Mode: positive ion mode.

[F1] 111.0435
ms2 = [(83.0490, 100, "C5H7O+ loss of CO"), (102.9847, 38), (94.0284, 4), (55.0543, 3), (89.9537, 3), (68.9197, 3), (100.1185, 3), (65.9052, 2), (94.0965, 2), (62.9634, 2)]
What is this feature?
Best ion formula, uncertain: C6H7O2+. Another ion of the same compound would help confirm this. Estimated probability 0.64. Retention 9.4 min.

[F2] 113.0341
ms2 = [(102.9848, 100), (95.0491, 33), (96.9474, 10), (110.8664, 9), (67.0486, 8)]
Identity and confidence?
Best ion formula, uncertain: C4H5N2O2+. Much of the strong signal is not assigned to this ion. Retention 10.0 min.

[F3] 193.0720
ms2 = [(176.0454, 100, "C8H6N3O2+ loss of NH3"), (174.1489, 86), (166.0612, 37, "C7H8N3O2+ loss of HCN"), (150.0663, 30, "C7H8N3O+ loss of HNCO"), (165.0772, 12, "C7H9N4O+ loss of CO"), (156.1384, 10), (175.1522, 8), (133.0397, 2), (150.0300, 2)]
Which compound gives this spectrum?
Ion C8H9N4O2+, likely [M+H]+ of C8H8N4O2; structure open. Estimated probability 0.74. Retention 7.6 min.

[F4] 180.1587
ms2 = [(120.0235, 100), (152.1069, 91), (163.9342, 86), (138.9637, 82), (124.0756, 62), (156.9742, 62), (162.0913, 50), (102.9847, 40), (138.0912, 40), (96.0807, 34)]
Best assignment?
No formula scored well. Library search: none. Retention 11.0 min.

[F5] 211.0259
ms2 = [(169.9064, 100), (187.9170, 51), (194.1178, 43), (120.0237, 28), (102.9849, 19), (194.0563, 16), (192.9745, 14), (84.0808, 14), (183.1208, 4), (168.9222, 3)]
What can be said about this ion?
Reads as inorganic or metal-containing ion. Estimated probability 0.80. Retention 8.4 min.

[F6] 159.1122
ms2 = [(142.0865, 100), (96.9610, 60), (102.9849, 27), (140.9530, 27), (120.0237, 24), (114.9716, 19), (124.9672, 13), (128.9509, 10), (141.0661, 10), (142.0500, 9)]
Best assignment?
Best ion formula, uncertain: C7H15N2O2+. Much of the strong signal is not assigned to this ion. Retention 8.7 min.

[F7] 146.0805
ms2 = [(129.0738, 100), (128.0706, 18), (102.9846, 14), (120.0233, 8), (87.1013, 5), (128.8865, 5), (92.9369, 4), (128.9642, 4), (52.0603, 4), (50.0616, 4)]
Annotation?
The ion is C6H12NO3+. This scan alone may not settle the call. Much of the strong signal is not assigned to this ion. Retention 8.3 min.

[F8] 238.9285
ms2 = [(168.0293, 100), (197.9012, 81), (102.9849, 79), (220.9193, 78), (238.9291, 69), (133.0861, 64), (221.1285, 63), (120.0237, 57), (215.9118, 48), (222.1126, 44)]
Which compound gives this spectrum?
Losses from the precursor: H2O to 220.9193. No formula scored well. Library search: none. Retention 8.1 min.

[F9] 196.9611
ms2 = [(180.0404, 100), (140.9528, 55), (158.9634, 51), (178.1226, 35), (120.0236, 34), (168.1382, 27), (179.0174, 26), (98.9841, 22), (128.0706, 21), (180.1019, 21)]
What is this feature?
Losses from the precursor: H3PO4 to 98.9841. No formula scored well. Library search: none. Retention 7.8 min.

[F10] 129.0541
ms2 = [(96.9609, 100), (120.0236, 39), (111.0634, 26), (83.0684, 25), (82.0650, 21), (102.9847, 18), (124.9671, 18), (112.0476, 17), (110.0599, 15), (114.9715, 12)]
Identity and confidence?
No formula scored well. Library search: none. Retention 11.6 min.

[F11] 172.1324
ms2 = [(112.1120, 100, "C7H14N+ loss of C2H4O2"), (90.0549, 17, "C3H8NO2+ loss of C6H10"), (172.1331, 12, "C9H18NO2+ precursor"), (154.0862, 3)]
Best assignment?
Ion C9H18NO2+, likely [M+H]+ of C9H17NO2; structure open. Estimated probability 0.85. Retention 8.1 min.

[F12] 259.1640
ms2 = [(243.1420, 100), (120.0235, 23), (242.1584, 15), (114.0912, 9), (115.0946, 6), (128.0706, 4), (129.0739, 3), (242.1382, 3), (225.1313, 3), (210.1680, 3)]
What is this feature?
Best ion formula, uncertain: C12H23N2O4+. Another ion of the same compound would help confirm this. Much of the strong signal is not assigned to this ion. Retention 11.8 min.

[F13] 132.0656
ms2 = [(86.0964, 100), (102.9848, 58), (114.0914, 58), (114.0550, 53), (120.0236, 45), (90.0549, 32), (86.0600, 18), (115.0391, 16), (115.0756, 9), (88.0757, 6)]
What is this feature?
Ion C5H10NO3+, likely [M+H]+ of C5H9NO3; structure open. Much of the strong signal is not assigned to this ion. Retention 7.9 min.

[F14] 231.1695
ms2 = [(172.1333, 100, "C9H18NO2+ loss of C2H5NO"), (120.0237, 17), (215.1473, 15), (102.9848, 11), (214.1437, 4), (204.0448, 3)]
Annotation?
Best ion formula, uncertain: C11H23N2O3+. Estimated probability 0.65. Retention 9.4 min.

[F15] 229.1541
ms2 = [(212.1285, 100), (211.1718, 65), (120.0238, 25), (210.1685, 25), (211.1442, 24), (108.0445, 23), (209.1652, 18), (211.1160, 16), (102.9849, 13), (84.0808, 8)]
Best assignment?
Best ion formula, uncertain: C11H21N2O3+. The call may need more than this one scan. Much of the strong signal is not assigned to this ion. Retention 9.7 min.

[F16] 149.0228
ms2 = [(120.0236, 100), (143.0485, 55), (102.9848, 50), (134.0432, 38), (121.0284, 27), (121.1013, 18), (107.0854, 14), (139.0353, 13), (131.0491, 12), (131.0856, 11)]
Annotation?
Best ion formula, uncertain: C8H5O3+. The call may need more than this one scan. Much of the strong signal is not assigned to this ion. Retention 10.7 min.

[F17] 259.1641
ms2 = [(242.1387, 100, "C12H20NO4+ loss of NH3"), (241.1547, 53, "C12H21N2O3+ loss of H2O"), (242.1581, 33), (114.0913, 20, "C6H12NO+"), (128.0706, 9, "C6H10NO2+"), (224.1281, 6, "C12H18NO3+ loss of H2O + NH3"), (240.9735, 4), (102.9848, 3), (202.9578, 2)]
Annotation?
Ion C12H23N2O4+, likely [M+H]+ of C12H22N2O4; structure open. Estimated probability 0.90. Retention 8.0 min.
Ranked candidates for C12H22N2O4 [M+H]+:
- 0.12 NC(=O)CCCCC(=O)NCCCCCC(=O)O (in silico)
- 0.88 not listed

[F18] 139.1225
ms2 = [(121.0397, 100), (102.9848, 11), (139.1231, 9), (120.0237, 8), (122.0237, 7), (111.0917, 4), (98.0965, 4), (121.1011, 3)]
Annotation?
Best ion formula, uncertain: C8H15N2+. This scan alone may not settle the call. Much of the strong signal is not assigned to this ion. Retention 8.0 min.

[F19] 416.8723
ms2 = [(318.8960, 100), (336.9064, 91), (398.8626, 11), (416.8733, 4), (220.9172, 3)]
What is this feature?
Reads as inorganic or metal-containing ion. Estimated probability 0.80. Retention 7.8 min.

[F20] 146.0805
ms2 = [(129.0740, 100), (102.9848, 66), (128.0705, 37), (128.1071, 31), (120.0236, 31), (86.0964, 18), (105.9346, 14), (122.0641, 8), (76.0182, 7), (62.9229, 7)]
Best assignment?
Best ion formula, uncertain: C6H12NO3+. Another ion of the same compound would help confirm this. Much of the strong signal is not assigned to this ion. Retention 9.4 min.

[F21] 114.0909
ms2 = [(86.0600, 100, "C4H8NO+ loss of C2H4"), (96.0806, 52, "C6H10N+ loss of H2O"), (102.9847, 44), (79.0541, 21, "C6H7+ loss of H2O + NH3"), (97.0648, 21, "C6H9O+ loss of NH3"), (69.0698, 13, "C5H9+ loss of CH3NO"), (100.8584, 7), (96.9135, 6), (82.0408, 6), (71.8802, 5)]
Best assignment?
Ion C6H12NO+, likely [M+H]+ of C6H11NO; structure open. Estimated probability 0.80. Retention 10.7 min.
Ranked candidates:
- 0.05 Caprolactam, OC1=NCCCCC1 as [M+H]+
- 0.05 Aminocaproic acid, NCCCCCC(=O)O as [M+H-H2O]+
- 0.04 2-aminocyclohexen-1-ol, NC1=C(O)CCCC1 as [M+H]+
- 0.86 not listed

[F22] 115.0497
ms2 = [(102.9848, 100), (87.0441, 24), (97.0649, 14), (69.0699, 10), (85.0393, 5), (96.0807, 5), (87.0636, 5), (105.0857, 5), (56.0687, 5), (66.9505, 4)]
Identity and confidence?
Best ion formula, uncertain: C4H7N2O2+. This scan alone may not settle the call. Much of the strong signal is not assigned to this ion. Retention 9.2 min.

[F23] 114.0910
ms2 = [(86.0601, 100, "C4H8NO+ loss of C2H4"), (102.9849, 73), (96.0807, 23, "C6H10N+ loss of H2O"), (69.0698, 13, "C5H9+ loss of CH3NO"), (72.0808, 12, "C4H10N+ loss of C2H2O"), (79.0542, 10, "C6H7+ loss of H2O + NH3"), (97.0648, 10, "C6H9O+ loss of NH3"), (58.0288, 5, "C2H4NO+ loss of C4H8"), (97.0285, 4), (96.0443, 3)]
Annotation?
Ion C6H12NO+, likely [M+H]+ of C6H11NO; structure open. Estimated probability 0.78. Retention 9.1 min.
Ranked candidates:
- 0.05 Caprolactam, OC1=NCCCCC1 as [M+H]+
- 0.05 Aminocaproic acid, NCCCCCC(=O)O as [M+H-H2O]+
- 0.04 2-aminocyclohexen-1-ol, NC1=C(O)CCCC1 as [M+H]+
- 0.86 not listed

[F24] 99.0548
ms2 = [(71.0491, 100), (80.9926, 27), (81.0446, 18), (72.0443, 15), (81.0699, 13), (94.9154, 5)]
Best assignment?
Ion C4H7N2O+, likely [M+H]+ of C4H6N2O; structure open. Retention 9.0 min.

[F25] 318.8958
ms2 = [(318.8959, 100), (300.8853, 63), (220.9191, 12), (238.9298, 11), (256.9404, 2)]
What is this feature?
Reads as inorganic or metal-containing ion. Estimated probability 0.80. Retention 7.7 min.

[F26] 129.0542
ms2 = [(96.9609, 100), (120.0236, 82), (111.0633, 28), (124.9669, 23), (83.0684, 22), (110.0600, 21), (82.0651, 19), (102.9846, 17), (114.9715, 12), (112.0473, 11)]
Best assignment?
Best ion formula, uncertain: C6H9O3+. Another ion of the same compound would help confirm this. Much of the strong signal is not assigned to this ion. Retention 10.9 min.

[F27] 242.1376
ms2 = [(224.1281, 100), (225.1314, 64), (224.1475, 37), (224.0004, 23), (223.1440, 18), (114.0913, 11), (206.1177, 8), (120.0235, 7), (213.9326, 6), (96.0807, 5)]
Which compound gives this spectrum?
Losses from the precursor: H2O to 224.1281. Fragments with one fitting formula: 96.0807 C6H10N+. No formula scored well. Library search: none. Retention 11.5 min.

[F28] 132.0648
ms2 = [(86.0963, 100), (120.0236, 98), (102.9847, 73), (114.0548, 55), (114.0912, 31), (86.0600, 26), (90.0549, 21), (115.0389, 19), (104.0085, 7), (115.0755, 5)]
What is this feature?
Ion C5H10NO3+, likely [M+H]+ of C5H9NO3; structure open. Much of the strong signal is not assigned to this ion. Retention 8.4 min.

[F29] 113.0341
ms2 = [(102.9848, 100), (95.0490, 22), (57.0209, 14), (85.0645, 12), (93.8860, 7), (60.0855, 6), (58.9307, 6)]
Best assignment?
Best ion formula, uncertain: C4H5N2O2+. Much of the strong signal is not assigned to this ion. Retention 10.5 min.

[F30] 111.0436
ms2 = [(83.0490, 100, "C5H7O+ loss of CO"), (93.0698, 9), (69.0697, 7), (94.0285, 7), (105.9357, 4), (56.0078, 4), (106.9863, 4), (81.9561, 4), (105.9381, 4), (109.0944, 4)]
What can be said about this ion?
Best ion formula, uncertain: C6H7O2+. Possibly formed in the source. Estimated probability 0.53. Retention 11.7 min.

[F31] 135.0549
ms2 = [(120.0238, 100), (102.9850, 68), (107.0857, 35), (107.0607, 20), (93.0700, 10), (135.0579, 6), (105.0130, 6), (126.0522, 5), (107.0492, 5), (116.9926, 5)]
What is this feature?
Ion C7H7N2O+, likely [M+H]+ of C7H6N2O; structure open. Much of the strong signal is not assigned to this ion. Retention 9.5 min.

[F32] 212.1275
ms2 = [(194.1177, 100, "C11H16NO2+ loss of H2O"), (84.0808, 47, "C5H10N+"), (85.0648, 37, "C5H9O+"), (128.0707, 25, "C6H10NO2+ loss of C5H8O"), (120.0237, 19), (184.1333, 14, "C10H18NO2+ loss of CO"), (194.0817, 11), (102.9848, 11), (195.1209, 11), (112.0758, 10, "C6H10NO+")]
Best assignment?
Best ion formula, uncertain: C11H18NO3+. The call may need more than this one scan. Estimated probability 0.69. Retention 9.5 min.

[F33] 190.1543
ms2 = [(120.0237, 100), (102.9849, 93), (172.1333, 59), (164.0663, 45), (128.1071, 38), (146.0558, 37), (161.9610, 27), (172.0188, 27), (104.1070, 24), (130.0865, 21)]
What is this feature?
Fragments with one fitting formula: 104.1070 C5H14NO+. Commonly read as 104.1070 (choline), though other structures fit. No formula scored well. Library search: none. Retention 8.3 min.

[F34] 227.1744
ms2 = [(209.1649, 100, "C12H21N2O+ loss of H2O"), (227.1755, 13, "C12H23N2O2+ precursor"), (100.1121, 11, "C6H14N+"), (117.1387, 3)]
Which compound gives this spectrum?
Ion C12H23N2O2+, likely [M+H]+ of C12H22N2O2; structure open. Estimated probability 0.80. Retention 10.1 min.
Ranked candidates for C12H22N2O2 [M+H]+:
- 0.23 1,8-diazacyclotetradecane-2,7-dione, O=C1CCCCC(=O)NCCCCCCN1
- 0.77 not listed

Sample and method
Source given for the study: environmental samples
MS platform: LTQ Orbitrap Velos Pro
Preparation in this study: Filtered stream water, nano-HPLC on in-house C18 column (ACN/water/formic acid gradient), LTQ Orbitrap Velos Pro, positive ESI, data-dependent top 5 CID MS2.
Sample: setting: East Elk stream; time: day 0; health: hydraulic fracturing unimpacted; material: stream water; microcosm type: abiotic; treatment: DBNPA biocide
Project: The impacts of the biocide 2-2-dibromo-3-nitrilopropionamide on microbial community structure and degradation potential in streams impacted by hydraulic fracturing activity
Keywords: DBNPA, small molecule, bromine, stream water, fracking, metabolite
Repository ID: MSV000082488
